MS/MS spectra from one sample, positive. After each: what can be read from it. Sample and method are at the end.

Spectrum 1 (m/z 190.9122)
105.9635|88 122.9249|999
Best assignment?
Reads as inorganic or metal-containing ion. Estimated probability 0.65.

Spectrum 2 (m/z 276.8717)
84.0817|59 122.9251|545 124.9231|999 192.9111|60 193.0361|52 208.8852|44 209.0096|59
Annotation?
Reads as inorganic or metal-containing ion. Estimated probability 0.80.

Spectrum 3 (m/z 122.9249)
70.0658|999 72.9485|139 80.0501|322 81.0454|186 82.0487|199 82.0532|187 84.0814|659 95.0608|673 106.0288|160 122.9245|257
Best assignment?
No formula scored well. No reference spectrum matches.
